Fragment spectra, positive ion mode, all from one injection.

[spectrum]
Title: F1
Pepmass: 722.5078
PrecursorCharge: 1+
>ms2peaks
#1 121.0653 | 19 "C8H9O+"
#2 131.0713 | 10 "C6H11O3+"
#3 133.0865 | 100 "C6H13O3+"
#4 147.0813 | 11 "C10H11O+"
#5 149.0972 | 10 "C10H13O+"
#6 163.1131 | 4
#7 165.0919 | 17 "C10H13O2+"
#8 175.0975 | 5 "C8H15O4+"
#9 177.1129 | 28 "C8H17O4+"
#10 191.1084 | 7
#11 193.1236 | 5 "C12H17O2+"
#12 209.1178 | 8 "C12H17O3+"
#13 247.2068 | 53 "C17H27O+"
#14 273.2230 | 6 "C19H29O+"
#15 291.2330 | 65 "C19H31O2+"
#16 335.2612 | 4
#17 537.7969 | 3
#18 642.4358 | 4
[M+NH4]+ of C37H68O12; a weak lead is CCCCCCCCCc1ccc(OCCOCCOCCOCCOCCOCCOCCOCCOCCOCCOCCO)cc1 or something close to it. Likely class: Phenol ethers. Estimated probability 0.53. Retention 6.4 min.
Possible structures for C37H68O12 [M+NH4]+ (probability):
  CCCCCCCCCc1ccc(OCCOCCOCCOCCOCCOCCOCCOCCOCCOCCOCCO)cc1, p=39%
  CCCCCCC(C)(C)c1ccc(OCCOCCOCCOCCOCCOCCOCCOCCOCCOCCOCCO)cc1, p=5%
  CCC(C)CCC(CC)c1ccc(OCCOCCOCCOCCOCCOCCOCCOCCOCCOCCOCCO)cc1, p=5%
  CCCCCC(C)(CC)c1ccc(OCCOCCOCCOCCOCCOCCOCCOCCOCCOCCOCCO)cc1, p=4%
  something else, p=47%

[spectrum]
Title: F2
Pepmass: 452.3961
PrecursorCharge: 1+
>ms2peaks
#1 90.8982 | 4
#2 96.9166 | 5
#3 97.1017 | 13 "C7H13+"
#4 104.1074 | 16
#5 108.0490 | 5
#6 133.0864 | 100
#7 150.1023 | 5
#8 177.1135 | 23
#9 181.0274 | 6
#10 195.1244 | 6 "C8H19O5+"
#11 224.2609 | 5
#12 233.7860 | 5
#13 239.1496 | 34 "C10H23O6+"
#14 272.7264 | 9
#15 311.2595 | 61
#16 324.0099 | 5
#17 347.1519 | 9
#18 364.4115 | 6
#19 367.1901 | 10
#20 369.2121 | 5
#21 407.4263 | 5
#22 410.6938 | 6
#23 435.3695 | 5 "C24H51O6+ (NH3 lost)"
[M+NH4]+ of C24H50O6; a weak lead is CCCCCCCCCCCCCCOCCOCCOCCOCCOCCO or something close to it. Estimated probability 0.51. Retention 6.8 min.
Possible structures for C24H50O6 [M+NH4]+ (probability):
  CCCCCCCCCCCCCCOCCOCCOCCOCCOCCO, p=51%
  something else, p=49%

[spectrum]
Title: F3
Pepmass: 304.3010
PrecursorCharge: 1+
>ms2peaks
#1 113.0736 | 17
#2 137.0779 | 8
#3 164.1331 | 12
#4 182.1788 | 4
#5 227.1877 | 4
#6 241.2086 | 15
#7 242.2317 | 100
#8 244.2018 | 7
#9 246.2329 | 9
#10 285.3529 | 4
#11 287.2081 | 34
Tentative composition C21H38N+. Some main peaks are unassigned, so the spectrum may be mixed. Retention 6.3 min.

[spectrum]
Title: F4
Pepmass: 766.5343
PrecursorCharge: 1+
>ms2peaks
#1 121.0653 | 15 "C8H9O+"
#2 131.0713 | 8 "C6H11O3+"
#3 133.0866 | 100 "C6H13O3+"
#4 147.0816 | 14 "C10H11O+"
#5 149.0971 | 6 "C10H13O+"
#6 163.1123 | 6 "C11H15O+"
#7 165.0916 | 19 "C10H13O2+"
#8 167.1070 | 4 "C10H15O2+"
#9 175.0975 | 6 "C8H15O4+"
#10 177.1132 | 25 "C8H17O4+"
#11 191.1085 | 5
#12 209.1181 | 5 "C12H17O3+"
#13 211.1343 | 4
#14 221.1405 | 4
#15 247.2068 | 52 "C17H27O+"
#16 255.1595 | 3
#17 273.2227 | 8 "C19H29O+"
#18 289.2536 | 5 "C20H33O+"
#19 291.2333 | 60 "C19H31O2+"
#20 297.7057 | 3
#21 335.2617 | 4
#22 353.1771 | 6 "C22H25O4+"
#23 705.8702 | 3
[M+NH4]+ of C39H72O13; a weak lead is CCCCCCCCCc1ccc(OCCOCCOCCOCCOCCOCCOCCOCCOCCOCCOCCOCCO)cc1 or something close to it. Estimated probability 0.53. Retention 6.4 min.
Possible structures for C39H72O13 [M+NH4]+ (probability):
  CCCCCCCCCc1ccc(OCCOCCOCCOCCOCCOCCOCCOCCOCCOCCOCCOCCO)cc1, p=36%
  CCC(C)CCC(CC)c1ccc(OCCOCCOCCOCCOCCOCCOCCOCCOCCOCCOCCOCCO)cc1, p=4%
  CCCCCCC(C)(C)c1ccc(OCCOCCOCCOCCOCCOCCOCCOCCOCCOCCOCCOCCO)cc1, p=3%
  something else, p=57%

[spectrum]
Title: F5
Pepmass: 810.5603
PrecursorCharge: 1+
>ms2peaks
#1 117.0915 | 5 "C6H13O2+"
#2 121.0653 | 18 "C8H9O+"
#3 131.0705 | 12 "C6H11O3+"
#4 133.0864 | 100 "C6H13O3+"
#5 135.0805 | 4 "C9H11O+"
#6 147.0808 | 17 "C10H11O+"
#7 149.0963 | 10 "C10H13O+"
#8 163.1125 | 6 "C11H15O+"
#9 165.0918 | 14 "C10H13O2+"
#10 175.0971 | 8 "C8H15O4+"
#11 177.1129 | 18 "C8H17O4+"
#12 191.1071 | 6 "C12H15O2+"
#13 193.1234 | 4
#14 209.1174 | 8 "C12H17O3+"
#15 247.2066 | 64 "C17H27O+"
#16 273.2219 | 9 "C19H29O+"
#17 289.2532 | 5 "C20H33O+"
#18 291.2332 | 69 "C19H31O2+"
#19 321.9476 | 3
[M+NH4]+ of C41H76O14; a weak lead is CCCCCCCCCc1ccc(OCCOCCOCCOCCOCCOCCOCCOCCOCCOCCOCCOCCOCCO)cc1 or something close to it. Estimated probability 0.53. Retention 6.3 min.
Possible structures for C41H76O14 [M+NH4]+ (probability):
  CCCCCCCCCc1ccc(OCCOCCOCCOCCOCCOCCOCCOCCOCCOCCOCCOCCOCCO)cc1, p=38%
  CCC(C)CCC(CC)c1ccc(OCCOCCOCCOCCOCCOCCOCCOCCOCCOCCOCCOCCOCCO)cc1, p=6%
  CCCCCCC(C)(C)c1ccc(OCCOCCOCCOCCOCCOCCOCCOCCOCCOCCOCCOCCOCCO)cc1, p=5%
  CCCCCC(C)(CC)c1ccc(OCCOCCOCCOCCOCCOCCOCCOCCOCCOCCOCCOCCOCCO)cc1, p=4%
  something else, p=47%

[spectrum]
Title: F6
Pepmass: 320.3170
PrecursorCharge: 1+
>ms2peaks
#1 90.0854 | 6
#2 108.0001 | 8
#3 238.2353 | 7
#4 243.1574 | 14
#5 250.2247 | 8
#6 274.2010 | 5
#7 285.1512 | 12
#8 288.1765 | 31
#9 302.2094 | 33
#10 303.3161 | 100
Tentative composition C18H42NO3+. Another ion of the same compound would help confirm this. Retention 6.7 min.

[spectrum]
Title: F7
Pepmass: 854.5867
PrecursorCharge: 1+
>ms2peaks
#1 117.0919 | 3
#2 121.0651 | 17 "C8H9O+"
#3 131.0709 | 11 "C6H11O3+"
#4 133.0864 | 100 "C6H13O3+"
#5 147.0811 | 13 "C10H11O+"
#6 149.0969 | 9 "C10H13O+"
#7 163.1124 | 7 "C11H15O+"
#8 165.0917 | 16 "C10H13O2+"
#9 175.0457 | 3
#10 175.0980 | 7 "C8H15O4+"
#11 177.1133 | 17 "C8H17O4+"
#12 191.1086 | 8
#13 193.1225 | 4
#14 209.1190 | 7
#15 211.1346 | 5 "C12H19O3+"
#16 221.1383 | 4
#17 247.1505 | 3
#18 247.2066 | 71 "C17H27O+"
#19 273.2232 | 7 "C19H29O+"
#20 291.2329 | 64 "C19H31O2+"
#21 379.6886 | 4
#22 412.3405 | 4
#23 485.0524 | 3
#24 553.4210 | 4
#25 598.3179 | 3
#26 612.1165 | 3
#27 647.6580 | 3
#28 711.8595 | 3
[M+NH4]+ of C43H80O15; a weak lead is CCCCCCCCCc1ccc(OCCOCCOCCOCCOCCOCCOCCOCCOCCOCCOCCOCCOCCOCCO)cc1 or something close to it. Estimated probability 0.51. Retention 6.3 min.
Possible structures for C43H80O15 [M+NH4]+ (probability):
  CCCCCCCCCc1ccc(OCCOCCOCCOCCOCCOCCOCCOCCOCCOCCOCCOCCOCCOCCO)cc1, p=23%
  CCC(C)CCC(CC)c1ccc(OCCOCCOCCOCCOCCOCCOCCOCCOCCOCCOCCOCCOCCOCCO)cc1, p=4%
  CCCCCCC(C)(C)c1ccc(OCCOCCOCCOCCOCCOCCOCCOCCOCCOCCOCCOCCOCCOCCO)cc1, p=3%
  something else, p=70%

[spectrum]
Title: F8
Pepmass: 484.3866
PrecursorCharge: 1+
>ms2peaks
#1 99.1173 | 4
#2 117.0915 | 8 "C6H13O2+"
#3 133.0865 | 100 "C6H13O3+"
#4 141.1642 | 8 "C10H21+"
#5 177.1128 | 33 "C8H17O4+"
#6 185.1915 | 6 "C12H25O+"
#7 229.2168 | 11 "C14H29O2+"
#8 239.1502 | 4 "C10H23O6+"
#9 273.2423 | 5
#10 283.1776 | 5
#11 327.2031 | 9 "C14H31O8+ (C10H23N lost)"
#12 467.3611 | 6
[M+NH4]+ of C24H50O8; a weak lead is CCCCCCCCCCOCCOCCOCCOCCOCCOCCOCCO or something close to it. Estimated probability 0.56. Retention 6.1 min.
Possible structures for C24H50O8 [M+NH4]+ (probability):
  CCCCCCCCCCOCCOCCOCCOCCOCCOCCOCCO, p=56%
  CC(C)CCCCCCCOCCOCCOCCOCCOCCOCCOCCO, p=4%
  something else, p=40%

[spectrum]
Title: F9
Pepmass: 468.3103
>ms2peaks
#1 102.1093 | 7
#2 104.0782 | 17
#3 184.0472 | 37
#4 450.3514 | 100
Tentative composition C22H47NO7P+. This scan alone may not settle the call. Some main peaks are unassigned, so the spectrum may be mixed. Retention 6.4 min.

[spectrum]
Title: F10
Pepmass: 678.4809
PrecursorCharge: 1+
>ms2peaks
#1 121.0653 | 16 "C8H9O+"
#2 131.0709 | 9 "C6H11O3+"
#3 133.0865 | 100 "C6H13O3+"
#4 147.0811 | 11 "C10H11O+"
#5 149.0970 | 6 "C10H13O+"
#6 163.1125 | 5 "C11H15O+"
#7 165.0916 | 19 "C10H13O2+"
#8 175.0972 | 4 "C8H15O4+"
#9 177.1130 | 26 "C8H17O4+"
#10 191.1075 | 5 "C12H15O2+"
#11 193.1233 | 4
#12 209.1183 | 9 "C12H17O3+"
#13 221.1391 | 4
#14 247.2068 | 50 "C17H27O+"
#15 273.2223 | 6 "C19H29O+"
#16 291.2332 | 77 "C19H31O2+"
#17 335.2596 | 5 "C21H35O3+"
[M+NH4]+ of C35H64O11; a weak lead is CCCCCCCCCc1ccc(OCCOCCOCCOCCOCCOCCOCCOCCOCCOCCO)cc1 or something close to it. Estimated probability 0.53. Retention 6.6 min.
Possible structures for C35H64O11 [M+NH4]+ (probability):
  CCCCCCCCCc1ccc(OCCOCCOCCOCCOCCOCCOCCOCCOCCOCCO)cc1, p=34%
  CC(C)CC(C)CC(C)c1ccc(OCCOCCOCCOCCOCCOCCOCCOCCOCCOCCO)cc1, p=6%
  CCC(C)CCC(CC)c1ccc(OCCOCCOCCOCCOCCOCCOCCOCCOCCOCCO)cc1, p=6%
  CCCCCCC(C)(C)c1ccc(OCCOCCOCCOCCOCCOCCOCCOCCOCCOCCO)cc1, p=4%
  CC(C)CCCCCCc1ccc(OCCOCCOCCOCCOCCOCCOCCOCCOCCOCCO)cc1, p=3%
  something else, p=47%

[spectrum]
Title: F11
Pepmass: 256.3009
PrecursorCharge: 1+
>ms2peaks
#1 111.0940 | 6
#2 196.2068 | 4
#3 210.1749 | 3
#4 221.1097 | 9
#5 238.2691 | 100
Tentative composition C17H38N+. Some main peaks are unassigned, so the spectrum may be mixed. Retention 6.9 min.

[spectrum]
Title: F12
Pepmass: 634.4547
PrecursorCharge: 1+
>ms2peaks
#1 121.0652 | 16 "C8H9O+"
#2 131.0707 | 7 "C6H11O3+"
#3 133.0864 | 100 "C6H13O3+"
#4 147.0810 | 12 "C10H11O+"
#5 149.0966 | 5 "C10H13O+"
#6 165.0917 | 20 "C10H13O2+"
#7 175.0971 | 4 "C8H15O4+"
#8 177.1128 | 26 "C8H17O4+"
#9 191.1073 | 3
#10 193.1234 | 4
#11 209.1178 | 9 "C12H17O3+"
#12 247.2066 | 46 "C17H27O+"
#13 273.2220 | 8 "C19H29O+"
#14 291.2329 | 71 "C19H31O2+"
#15 335.2589 | 5 "C21H35O3+"
[M+NH4]+ of C33H60O10; best candidate, uncertain: Nonoxynol-9, CCCCCCCCCc1ccc(OCCOCCOCCOCCOCCOCCOCCOCCOCCO)cc1. Estimated probability 0.52. Retention 6.6 min.
Possible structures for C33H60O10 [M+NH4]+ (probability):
  Nonoxynol-9, CCCCCCCCCc1ccc(OCCOCCOCCOCCOCCOCCOCCOCCOCCO)cc1, p=52%
  CCC(C)CCC(CC)c1ccc(OCCOCCOCCOCCOCCOCCOCCOCCOCCO)cc1, p=7%
  CCC(C)CC(C)(CC)c1ccc(OCCOCCOCCOCCOCCOCCOCCOCCOCCO)cc1, p=6%
  CCCCCCC(C)(C)c1ccc(OCCOCCOCCOCCOCCOCCOCCOCCOCCO)cc1, p=5%
  something else, p=30%

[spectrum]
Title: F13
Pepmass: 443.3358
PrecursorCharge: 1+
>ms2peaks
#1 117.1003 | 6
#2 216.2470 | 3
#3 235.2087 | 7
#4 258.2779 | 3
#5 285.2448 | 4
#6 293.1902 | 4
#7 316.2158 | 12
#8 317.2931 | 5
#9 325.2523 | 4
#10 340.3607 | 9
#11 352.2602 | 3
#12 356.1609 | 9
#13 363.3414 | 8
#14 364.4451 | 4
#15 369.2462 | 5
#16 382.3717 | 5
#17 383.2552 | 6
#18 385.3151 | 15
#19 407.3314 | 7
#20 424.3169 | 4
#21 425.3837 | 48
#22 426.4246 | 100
Tentative composition C23H48NaO6+. Another ion of the same compound would help confirm this. Some main peaks are unassigned, so the spectrum may be mixed. Retention 6.2 min.

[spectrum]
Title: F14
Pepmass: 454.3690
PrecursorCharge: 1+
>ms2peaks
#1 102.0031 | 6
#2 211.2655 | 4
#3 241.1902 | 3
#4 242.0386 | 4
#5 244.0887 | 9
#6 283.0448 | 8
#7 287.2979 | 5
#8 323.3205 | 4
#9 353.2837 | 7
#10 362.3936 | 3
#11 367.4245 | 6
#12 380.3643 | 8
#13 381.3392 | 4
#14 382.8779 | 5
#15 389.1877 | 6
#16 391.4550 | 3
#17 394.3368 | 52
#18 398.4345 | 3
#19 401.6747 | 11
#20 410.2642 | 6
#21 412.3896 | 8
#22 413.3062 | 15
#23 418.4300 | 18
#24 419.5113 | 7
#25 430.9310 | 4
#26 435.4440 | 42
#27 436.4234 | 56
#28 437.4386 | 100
Tentative composition C30H48NO2+. This scan alone may not settle the call. Some main peaks are unassigned, so the spectrum may be mixed. Retention 6.5 min.

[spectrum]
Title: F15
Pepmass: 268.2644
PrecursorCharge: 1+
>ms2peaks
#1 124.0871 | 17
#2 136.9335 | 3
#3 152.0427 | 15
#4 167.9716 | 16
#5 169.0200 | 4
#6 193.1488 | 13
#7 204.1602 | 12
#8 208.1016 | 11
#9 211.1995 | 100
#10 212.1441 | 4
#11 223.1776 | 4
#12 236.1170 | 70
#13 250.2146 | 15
Tentative composition C17H34NO+. This scan alone may not settle the call. Some main peaks are unassigned, so the spectrum may be mixed. Retention 6.5 min.

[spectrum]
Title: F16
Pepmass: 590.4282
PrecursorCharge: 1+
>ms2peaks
#1 121.0653 | 20 "C8H9O+"
#2 131.0708 | 5 "C6H11O3+"
#3 133.0865 | 100
#4 147.0812 | 12 "C10H11O+"
#5 149.0969 | 5 "C10H13O+"
#6 163.1131 | 4
#7 165.0917 | 30 "C10H13O2+"
#8 175.0971 | 3
#9 177.1129 | 27
#10 191.1077 | 5 "C12H15O2+"
#11 209.1182 | 15 "C12H17O3+"
#12 247.2067 | 45 "C17H27O+"
#13 273.2227 | 6 "C19H29O+"
#14 289.2522 | 4
#15 291.2331 | 73 "C19H31O2+"
#16 335.2588 | 7
#17 447.2617 | 5 "C22H39O9+ (C9H21N lost)"
#18 573.4011 | 3
[M+NH4]+ of C31H56O9; a weak lead is CCCCCCCCCc1ccc(OCCOCCOCCOCCOCCOCCOCCOCCO)cc1 or something close to it. Estimated probability 0.52. Retention 6.7 min.
Possible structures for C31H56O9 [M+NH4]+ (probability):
  CCCCCCCCCc1ccc(OCCOCCOCCOCCOCCOCCOCCOCCO)cc1, p=32%
  CCCCCCC(C)(C)c1ccc(OCCOCCOCCOCCOCCOCCOCCOCCO)cc1, p=6%
  CCC(C)CCC(CC)c1ccc(OCCOCCOCCOCCOCCOCCOCCOCCO)cc1, p=4%
  CCCCC(CCCC)c1ccc(OCCOCCOCCOCCOCCOCCOCCOCCO)cc1, p=4%
  CCCCCC(C)(CC)c1ccc(OCCOCCOCCOCCOCCOCCOCCOCCO)cc1, p=3%
  something else, p=51%

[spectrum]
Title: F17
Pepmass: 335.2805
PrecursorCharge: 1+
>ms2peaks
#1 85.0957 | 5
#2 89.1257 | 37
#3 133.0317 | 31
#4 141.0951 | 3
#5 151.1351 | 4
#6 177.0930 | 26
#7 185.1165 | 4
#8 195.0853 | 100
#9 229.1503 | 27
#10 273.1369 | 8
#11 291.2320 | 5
Ion formula C18H39O5+; adduct and structure open. This scan alone may not settle the call. Some main peaks are unassigned, so the spectrum may be mixed. Retention 6.5 min.

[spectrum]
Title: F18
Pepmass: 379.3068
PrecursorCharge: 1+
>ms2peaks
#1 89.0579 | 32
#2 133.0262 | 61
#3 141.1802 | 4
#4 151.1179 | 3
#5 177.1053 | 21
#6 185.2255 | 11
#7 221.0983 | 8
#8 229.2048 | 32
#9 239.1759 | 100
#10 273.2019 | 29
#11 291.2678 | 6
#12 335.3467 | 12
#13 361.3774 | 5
Ion formula C20H43O6+; adduct and structure open. This scan alone may not settle the call. Some main peaks are unassigned, so the spectrum may be mixed. Retention 6.3 min.

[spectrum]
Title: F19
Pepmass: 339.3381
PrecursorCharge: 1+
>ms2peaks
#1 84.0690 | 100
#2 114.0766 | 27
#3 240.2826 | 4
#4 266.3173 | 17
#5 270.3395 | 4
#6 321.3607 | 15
Ion formula C21H43N2O+; adduct and structure open. This scan alone may not settle the call. Estimated probability 0.93. Retention 6.8 min.

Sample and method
Species: Homo sapiens
Acquired on: LTQ Orbitrap Velos
Preparation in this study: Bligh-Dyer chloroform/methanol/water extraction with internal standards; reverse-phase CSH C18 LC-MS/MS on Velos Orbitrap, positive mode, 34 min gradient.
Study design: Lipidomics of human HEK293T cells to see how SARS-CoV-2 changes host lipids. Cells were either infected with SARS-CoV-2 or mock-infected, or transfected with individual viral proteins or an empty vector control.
Run details: time: 48 h; treatment: viral protein orf6 plasmid; strain: HEK293T; material: cells
Title: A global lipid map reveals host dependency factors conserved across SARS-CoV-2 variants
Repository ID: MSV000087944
